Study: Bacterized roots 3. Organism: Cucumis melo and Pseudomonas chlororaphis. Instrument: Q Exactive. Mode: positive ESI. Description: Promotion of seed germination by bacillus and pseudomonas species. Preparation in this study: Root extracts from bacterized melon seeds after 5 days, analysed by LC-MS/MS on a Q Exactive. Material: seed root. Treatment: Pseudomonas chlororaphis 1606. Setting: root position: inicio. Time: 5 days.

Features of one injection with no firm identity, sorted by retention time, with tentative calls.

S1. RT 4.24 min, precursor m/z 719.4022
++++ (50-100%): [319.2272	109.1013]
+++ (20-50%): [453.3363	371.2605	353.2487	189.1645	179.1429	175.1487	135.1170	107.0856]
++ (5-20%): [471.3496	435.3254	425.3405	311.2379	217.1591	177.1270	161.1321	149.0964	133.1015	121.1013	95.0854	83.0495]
Tentative composition C39H59O12+. Another ion of the same compound would help confirm this. Estimated probability 0.86.
Annotated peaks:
  453.3363 C30H45O3+
  435.3254 C30H43O2+
  425.3405 C29H45O2+
  353.2487 C24H33O2+
  319.2272 C20H31O3+
  311.2379 C22H31O+
  217.1591 C15H21O+
  189.1645 C14H21+
  179.1429 C12H19O+
  177.1270 C12H17O+
  175.1487 C13H19+
  161.1321 C12H17+
  149.0964 C10H13O+
  135.1170 C10H15+
  133.1015 C10H13+
  121.1013 C9H13+
  109.1013 C8H13+
  107.0856 C8H11+
  95.0854 C7H11+
  83.0495 C5H7O+

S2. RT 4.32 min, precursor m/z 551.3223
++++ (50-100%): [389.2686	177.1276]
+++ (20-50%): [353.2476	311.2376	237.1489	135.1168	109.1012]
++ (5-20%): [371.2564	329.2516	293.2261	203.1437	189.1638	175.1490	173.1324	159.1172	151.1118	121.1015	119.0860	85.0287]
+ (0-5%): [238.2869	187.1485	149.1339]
Neutral losses: C6H10O5 to 389.2686. Candidate ion formulas, none certain: C30H47O9+ 0.83. If C30H47O9+: main product ions: 389.2686 C24H37O4+, 353.2476 C24H33O2+, 311.2376 C22H31O+, 293.2261 C22H29+, 237.1489 C14H21O3+, 203.1437 C14H19O+, 189.1638 C14H21+, 187.1485 C14H19+, 177.1276 C12H17O+, 175.1490 C13H19+, 173.1324 C13H17+, 159.1172 C12H15+, 151.1118 C10H15O+, 135.1168 C10H15+, 121.1015 C9H13+, 119.0860 C9H11+, 109.1012 C8H13+, 85.0287 C4H5O2+. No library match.

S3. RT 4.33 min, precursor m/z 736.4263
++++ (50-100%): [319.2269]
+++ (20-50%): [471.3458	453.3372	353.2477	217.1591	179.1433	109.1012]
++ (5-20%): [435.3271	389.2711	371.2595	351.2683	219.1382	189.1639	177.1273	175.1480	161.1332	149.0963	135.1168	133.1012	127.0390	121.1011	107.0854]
Likely formula C39H58O12 ([M+NH4]+, ion C39H62NO12+). Estimated probability 0.86.
Annotated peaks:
  471.3458 C30H47O4+
  453.3372 C30H45O3+
  435.3271 C30H43O2+
  389.2711 C27H35NO+•
  371.2595 C24H35O3+
  353.2477 C24H33O2+
  351.2683 C25H35O+
  319.2269 C20H31O3+
  219.1382 C14H19O2+
  217.1591 C15H21O+
  189.1639 C14H21+
  179.1433 C12H19O+
  177.1273 C12H17O+
  175.1480 C13H19+
  161.1332 C12H17+
  149.0963 C10H13O+
  135.1168 C10H15+
  133.1012 C10H13+
  127.0390 C6H7O3+
  121.1011 C9H13+
  109.1012 C8H13+
  107.0854 C8H11+

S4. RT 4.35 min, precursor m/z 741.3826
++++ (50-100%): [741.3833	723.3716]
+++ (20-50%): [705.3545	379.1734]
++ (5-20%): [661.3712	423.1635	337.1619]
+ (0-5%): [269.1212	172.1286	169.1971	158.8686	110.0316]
Likely formula C39H58O12 ([M+Na]+, ion C39H58NaO12+). Another ion of the same compound would help confirm this. Estimated probability 0.79.
Annotated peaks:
  741.3833 C39H58NaO12+ (precursor)
  723.3716 C39H56NaO11+ loss of H2O
  661.3712 C38H54NaO8+ loss of CH4O4
  379.1734 C18H28NaO7+
  337.1619 C16H26NaO6+

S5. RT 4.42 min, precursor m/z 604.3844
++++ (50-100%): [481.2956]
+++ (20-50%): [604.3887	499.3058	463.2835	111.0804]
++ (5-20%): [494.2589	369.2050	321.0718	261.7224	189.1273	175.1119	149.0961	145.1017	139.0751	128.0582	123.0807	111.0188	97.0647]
By mass alone: 149.0961 C10H13O+, 145.1017 C11H13+, 123.0807 C8H11O+, 111.0804 C7H11O+, 111.0188 C4H3N2O2+, 97.0647 C6H9O+. No confident formula. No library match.

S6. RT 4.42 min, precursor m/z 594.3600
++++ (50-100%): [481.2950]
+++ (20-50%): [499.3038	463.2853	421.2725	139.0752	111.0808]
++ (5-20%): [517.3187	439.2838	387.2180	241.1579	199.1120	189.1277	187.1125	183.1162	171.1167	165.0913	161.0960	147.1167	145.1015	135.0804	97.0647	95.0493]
By mass alone: 171.1167 C13H15+, 147.1167 C11H15+, 145.1015 C11H13+, 135.0804 C9H11O+, 111.0808 C7H11O+, 97.0647 C6H9O+, 95.0493 C6H7O+. No confident formula. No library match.

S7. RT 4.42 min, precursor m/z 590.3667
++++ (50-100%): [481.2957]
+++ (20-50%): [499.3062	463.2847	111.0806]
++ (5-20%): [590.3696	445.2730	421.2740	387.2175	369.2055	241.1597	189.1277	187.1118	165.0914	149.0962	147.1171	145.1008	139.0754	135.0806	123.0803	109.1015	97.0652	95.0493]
Tentatively CCC(=O)OC(C)(C)C=CC(=O)C(C)(O)C1C(O)CC2(C)C3CC=C4C(CC(O)C(=O)C4(C)C)C3(C)C(=O)CC12C (C33H48O8, [M+NH4]+). Estimated probability 0.62.
Ranked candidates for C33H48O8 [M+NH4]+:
  CCC(=O)OC(C)(C)C=CC(=O)C(C)(O)C1C(O)CC2(C)C3CC=C4C(CC(O)C(=O)C4(C)C)C3(C)C(=O)CC12C (0.62)
  other (0.38)
Annotated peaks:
  590.3696 C33H52NO8+ (precursor)
  499.3062 C30H43O6+ loss of C3H9NO2
  481.2957 C30H41O5+
  463.2847 C30H39O4+
  445.2730 C30H37O3+
  387.2175 C23H31O5+
  369.2055 C23H29O4+
  241.1597 C17H21O+
  189.1277 C13H17O+
  187.1118 C13H15O+
  165.0914 C10H13O2+
  149.0962 C10H13O+
  147.1171 C11H15+
  145.1008 C11H13+
  139.0754 C8H11O2+
  135.0806 C9H11O+
  123.0803 C8H11O+
  111.0806 C7H11O+
  109.1015 C8H13+
  97.0652 C6H9O+
  95.0493 C6H7O+

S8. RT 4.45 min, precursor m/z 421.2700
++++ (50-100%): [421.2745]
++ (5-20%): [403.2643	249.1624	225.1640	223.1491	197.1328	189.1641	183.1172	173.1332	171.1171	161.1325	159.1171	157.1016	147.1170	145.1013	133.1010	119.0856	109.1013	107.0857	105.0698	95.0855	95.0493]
By mass alone: 173.1332 C13H17+, 171.1171 C13H15+, 161.1325 C12H17+, 159.1171 C12H15+, 157.1016 C12H13+, 147.1170 C11H15+, 145.1013 C11H13+, 133.1010 C10H13+, 119.0856 C9H11+, 109.1013 C8H13+, 107.0857 C8H11+, 105.0698 C8H9+, 95.0855 C7H11+, 95.0493 C6H7O+. No confident formula. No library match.
